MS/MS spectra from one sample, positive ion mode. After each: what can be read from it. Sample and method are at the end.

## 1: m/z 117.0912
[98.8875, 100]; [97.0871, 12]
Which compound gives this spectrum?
Ion formula probably C6H13O2+. A better scan would help confirm this. Much of the strong signal is not assigned to this ion. Retention time: 250 s.

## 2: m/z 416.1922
[149.0607, 100] "C9H9O2+"; [296.0970, 58] "C11H14N5O5+"; [261.1109, 39]; [159.1122, 38] "C7H15N2O2+"; [379.2102, 38]; [379.2471, 36]; [344.1591, 35] "C18H22N3O4+ (loss of C2H4N2O)"; [197.0115, 32]; [189.0744, 32]; [105.0334, 30] "C7H5O+"; [195.0957, 29]; [191.0668, 27] "C6H11N2O5+"; [177.0900, 25]; [399.1512, 25]; [293.1000, 25] "C13H15N3O5+•"; [193.0887, 23] "C14H11N+•"; [143.1026, 23]; [285.1111, 23] "C17H17O4+"; [160.9882, 22]; [167.0732, 22] "C12H9N+•"; [267.1098, 22] "C11H15N4O4+"; [260.1321, 21] "C18H16N2+•"
Identity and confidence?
Ion formula probably C20H26N5O5+. A better scan would help confirm this. Retention time: 244 s.

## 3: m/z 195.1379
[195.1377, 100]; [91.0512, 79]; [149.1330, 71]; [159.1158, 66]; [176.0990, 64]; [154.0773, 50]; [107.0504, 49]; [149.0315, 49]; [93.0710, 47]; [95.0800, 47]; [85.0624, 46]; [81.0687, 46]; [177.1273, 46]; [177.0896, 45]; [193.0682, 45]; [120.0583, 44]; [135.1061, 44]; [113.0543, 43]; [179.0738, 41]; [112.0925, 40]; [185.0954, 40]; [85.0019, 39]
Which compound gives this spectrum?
The ion is C12H19O2+. Much of the strong signal is not assigned to this ion. Retention time: 256 s.

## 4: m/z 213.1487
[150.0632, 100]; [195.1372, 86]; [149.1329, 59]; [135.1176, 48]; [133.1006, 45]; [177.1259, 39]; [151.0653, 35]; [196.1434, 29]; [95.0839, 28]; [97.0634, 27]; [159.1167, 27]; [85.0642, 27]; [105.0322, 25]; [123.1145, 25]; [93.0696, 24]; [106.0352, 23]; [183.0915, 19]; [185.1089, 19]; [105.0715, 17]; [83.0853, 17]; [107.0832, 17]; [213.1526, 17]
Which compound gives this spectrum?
The ion is C12H21O3+. Much of the strong signal is not assigned to this ion. Retention time: 256 s.

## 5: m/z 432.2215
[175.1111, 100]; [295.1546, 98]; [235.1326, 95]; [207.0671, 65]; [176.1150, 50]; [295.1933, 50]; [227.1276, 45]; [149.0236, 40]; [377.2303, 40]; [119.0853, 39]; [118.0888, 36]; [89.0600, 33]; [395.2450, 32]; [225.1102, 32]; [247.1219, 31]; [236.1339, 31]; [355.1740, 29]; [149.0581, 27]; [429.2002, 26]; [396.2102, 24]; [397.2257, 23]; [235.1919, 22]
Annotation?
Small ions: 119.0853 C9H11+, 89.0600 C4H9O2+. No confident formula. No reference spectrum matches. Retention time: 260 s.

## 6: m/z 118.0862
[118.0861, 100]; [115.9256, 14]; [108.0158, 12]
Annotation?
Ion formula probably C5H12NO2+. A better scan would help confirm this. Retention time: 262 s.

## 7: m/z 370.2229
[132.1024, 100] "C6H14NO2+"; [163.0761, 30] "C10H11O2+"; [250.1135, 26]; [368.2080, 16]; [277.2150, 13] "C18H29O2+ (loss of CH3NO4)"; [239.1269, 12] "C13H19O4+"; [109.0639, 11] "C7H9O+"; [133.1051, 11]; [101.0593, 10] "C5H9O2+"; [95.0104, 10]; [251.1223, 9]; [319.1816, 9]; [249.0881, 8]; [258.1034, 8]; [315.1247, 8]; [162.0695, 8]; [125.0981, 7]; [209.1533, 7] "C13H21O2+"; [233.1298, 7]; [292.1976, 7]; [335.1916, 7]; [86.0961, 7] "C5H12N+"
What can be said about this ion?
Ion formula probably C19H32NO6+. Retention time: 245 s.

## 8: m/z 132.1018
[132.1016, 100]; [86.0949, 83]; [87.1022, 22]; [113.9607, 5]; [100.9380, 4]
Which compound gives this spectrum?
The ion is C6H14NO2+. A better scan would help confirm this. Retention time: 258 s.

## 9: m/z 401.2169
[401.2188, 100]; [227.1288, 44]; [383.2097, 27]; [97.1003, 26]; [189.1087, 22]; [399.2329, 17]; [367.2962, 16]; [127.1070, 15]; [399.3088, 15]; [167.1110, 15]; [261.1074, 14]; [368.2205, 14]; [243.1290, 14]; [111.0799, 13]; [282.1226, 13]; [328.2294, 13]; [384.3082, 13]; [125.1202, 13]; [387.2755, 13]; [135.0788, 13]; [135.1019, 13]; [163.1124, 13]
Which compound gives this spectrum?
Ion formula probably C20H33O8+. A better scan would help confirm this. Much of the strong signal is not assigned to this ion. Retention time: 252 s.

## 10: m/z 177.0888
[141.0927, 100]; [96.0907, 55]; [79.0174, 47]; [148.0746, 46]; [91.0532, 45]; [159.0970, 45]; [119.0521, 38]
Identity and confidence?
Ion formula probably C9H14NaO2+. Much of the strong signal is not assigned to this ion. Retention time: 261 s.

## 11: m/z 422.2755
[387.2396, 100] "C20H35O7+ (loss of H2O + NH3)"; [217.1426, 33] "C11H21O4+"; [388.2389, 25]; [227.1264, 25] "C12H19O4+"; [245.1412, 21]; [285.1679, 20]; [125.0957, 18] "C8H13O+"; [181.9931, 15] "C3H4NO8+"; [218.1491, 14]; [193.1263, 14]; [406.2432, 13] "C19H36NO8+ (loss of CH4)"; [405.2525, 13]; [385.2236, 12]; [369.2284, 11] "C20H33O6+ (loss of 2 H2O + NH3)"; [389.2507, 10]; [127.0778, 10]; [385.2285, 10]; [155.1055, 10]; [175.0745, 10] "C11H11O2+"; [387.2954, 10]; [420.2280, 9]; [226.2010, 9]
What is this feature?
Ion formula probably C20H40NO8+. Retention time: 257 s.

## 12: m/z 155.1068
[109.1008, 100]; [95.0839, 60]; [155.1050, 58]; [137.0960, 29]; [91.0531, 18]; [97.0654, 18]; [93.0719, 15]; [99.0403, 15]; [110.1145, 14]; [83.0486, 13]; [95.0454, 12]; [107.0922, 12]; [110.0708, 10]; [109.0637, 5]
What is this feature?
Losses from the precursor: H2O to 137.0960, CH2O2 to 109.1008. Small ions: 110.0708 C5H8N3+, 109.1008 C8H13+, 97.0654 C6H9O+. No confident formula. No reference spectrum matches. Retention time: 262 s.

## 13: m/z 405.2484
[387.2389, 100] "C20H35O7+ (loss of H2O)"; [245.1388, 26] "C12H21O5+"; [388.2406, 24]; [217.1434, 20] "C11H21O4+"; [369.2273, 19] "C20H33O6+ (loss of 2 H2O)"; [227.1279, 16] "C12H19O4+"; [189.1123, 13] "C9H17O4+"; [125.0958, 12] "C8H13O+"; [171.0996, 9]; [97.1004, 6] "C7H13+"; [107.0856, 4] "C8H11+"; [218.1487, 4]
Best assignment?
Ion formula probably C20H37O8+. Retention time: 255 s.

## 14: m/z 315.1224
[149.0598, 100] "C9H9O2+"; [105.0340, 28] "C7H5O+"; [150.0604, 16]; [295.2270, 15]; [277.2153, 13]; [105.0674, 7]; [185.1197, 6]; [296.2286, 6]; [109.1007, 6] "C8H13+"; [91.0507, 6]; [125.0934, 6]; [93.0672, 6]; [165.1272, 5]; [313.2017, 5]; [139.1097, 4]; [149.1326, 4]; [278.2209, 4]
What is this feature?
[M+H]+ of C18H18O5; a weak lead is Diethylene glycol dibenzoate, O=C(OCCOCCOC(=O)c1ccccc1)c1ccccc1 or something close to it. Retention time: 254 s.
Chance of each structure for C18H18O5 [M+H]+: Diethylene glycol dibenzoate, O=C(OCCOCCOC(=O)c1ccccc1)c1ccccc1: 0.43 | something else: 0.57

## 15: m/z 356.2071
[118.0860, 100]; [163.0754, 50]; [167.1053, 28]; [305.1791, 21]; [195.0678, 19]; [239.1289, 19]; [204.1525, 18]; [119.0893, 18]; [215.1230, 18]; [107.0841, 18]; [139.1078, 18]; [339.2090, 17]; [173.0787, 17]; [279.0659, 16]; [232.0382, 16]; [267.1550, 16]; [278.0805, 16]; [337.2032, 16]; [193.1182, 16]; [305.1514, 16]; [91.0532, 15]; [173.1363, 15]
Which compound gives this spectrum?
Ion formula probably C18H30NO6+. This spectrum alone may not be enough to confirm it. Much of the strong signal is not assigned to this ion. Retention time: 251 s.

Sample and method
Organism: Homo sapiens
Instrument: maXis
Preparation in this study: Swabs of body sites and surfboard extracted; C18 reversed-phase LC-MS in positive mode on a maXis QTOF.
Sample metadata: material: surfboard surface swab; method: C18 reversed phase, positive mode, maXis
Title: Surferbiome Ireland
Tags: surfer, american gut
